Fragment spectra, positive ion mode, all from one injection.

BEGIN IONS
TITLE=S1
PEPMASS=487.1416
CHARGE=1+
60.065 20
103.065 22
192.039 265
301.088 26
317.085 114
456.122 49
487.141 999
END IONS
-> Ion formula probably C19H28NaO13+. Retention 30 s.
Assigned peaks: 192.039 = C8H9NaO4+• | 301.088 = C11H18NaO8+ | 317.085 = C11H18NaO9+ | 456.122 = C18H25NaO12+• | 487.141 = C19H28NaO13+ precursor

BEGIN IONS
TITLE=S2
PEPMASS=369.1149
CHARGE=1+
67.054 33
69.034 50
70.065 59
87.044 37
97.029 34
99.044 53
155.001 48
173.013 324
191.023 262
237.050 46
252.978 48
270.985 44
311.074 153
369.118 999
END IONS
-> By mass alone: 99.044 C5H7O2+, 97.029 C5H5O2+, 87.044 C4H7O2+, 70.065 C4H8N+, 69.034 C4H5O+, 67.054 C5H7+. Commonly read as 70.065 (proline immonium), though other structures fit. Retention 26 s.

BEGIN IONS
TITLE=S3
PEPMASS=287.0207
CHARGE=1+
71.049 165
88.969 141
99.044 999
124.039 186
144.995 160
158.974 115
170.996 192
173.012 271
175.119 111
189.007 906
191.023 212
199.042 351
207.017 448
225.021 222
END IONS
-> By mass alone: 99.044 C5H7O2+, 71.049 C4H7O+. Retention 27 s.

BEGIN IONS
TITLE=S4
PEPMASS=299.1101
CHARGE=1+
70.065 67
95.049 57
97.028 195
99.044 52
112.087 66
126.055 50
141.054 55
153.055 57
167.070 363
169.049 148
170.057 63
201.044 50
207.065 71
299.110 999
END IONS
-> By mass alone: 112.087 C5H10N3+, 99.044 C5H7O2+, 97.028 C5H5O2+, 95.049 C6H7O+, 70.065 C4H8N+. Commonly read as 70.065 (proline immonium), though other structures fit. Retention 32 s.

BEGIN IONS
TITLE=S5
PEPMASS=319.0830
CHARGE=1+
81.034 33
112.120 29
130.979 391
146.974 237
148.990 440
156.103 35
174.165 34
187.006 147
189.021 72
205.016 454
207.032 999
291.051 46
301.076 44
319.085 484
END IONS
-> Reads as iron adduct ion (FeC12H23O6+). Retention 39 s.

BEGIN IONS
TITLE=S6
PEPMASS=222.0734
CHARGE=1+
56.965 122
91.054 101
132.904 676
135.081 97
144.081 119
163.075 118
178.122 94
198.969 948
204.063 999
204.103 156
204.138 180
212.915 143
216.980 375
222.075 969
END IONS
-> Neutral losses: H2O to 204.063. By mass alone: 91.054 C7H7+. Retention 47 s.

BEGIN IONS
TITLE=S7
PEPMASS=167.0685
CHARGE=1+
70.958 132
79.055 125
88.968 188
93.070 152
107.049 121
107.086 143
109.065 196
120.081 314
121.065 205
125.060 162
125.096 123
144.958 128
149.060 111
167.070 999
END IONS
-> By mass alone: 125.060 C7H9O2+, 121.065 C8H9O+, 109.065 C7H9O+, 107.086 C8H11+, 107.049 C7H7O+, 93.070 C7H9+. Retention 32 s.

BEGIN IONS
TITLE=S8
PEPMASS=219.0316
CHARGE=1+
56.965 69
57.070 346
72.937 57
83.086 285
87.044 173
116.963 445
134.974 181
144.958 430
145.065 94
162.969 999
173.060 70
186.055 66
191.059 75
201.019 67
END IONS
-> Reads as iron adduct ion (FeC7H15O4+). Retention 62 s.

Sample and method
MS platform: Q Exactive
Method: C18 RP-UHPLC Q Exactive positive
Run type: blank
Data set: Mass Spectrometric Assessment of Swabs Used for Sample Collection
Tags: Swab, metabolomics, GNPS, feces
